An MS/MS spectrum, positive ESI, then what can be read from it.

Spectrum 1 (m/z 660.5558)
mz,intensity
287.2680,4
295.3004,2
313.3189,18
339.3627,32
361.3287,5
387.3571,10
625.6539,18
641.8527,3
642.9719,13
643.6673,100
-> Ion formula C41H74NO5+; adduct and structure open. This scan alone may not settle the call. Much of the strong signal is not assigned to this ion. RT 3542 s.

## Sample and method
Sample origin: Homo sapiens
Acquired on: LTQ Orbitrap Velos
Preparation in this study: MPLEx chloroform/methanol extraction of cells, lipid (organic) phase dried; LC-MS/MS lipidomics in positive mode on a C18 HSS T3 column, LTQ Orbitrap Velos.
Time: 36 h
Material: primary lung fibroblasts
Method: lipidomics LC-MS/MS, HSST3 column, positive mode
Treatment: icMERS-CoV infection
Dataset: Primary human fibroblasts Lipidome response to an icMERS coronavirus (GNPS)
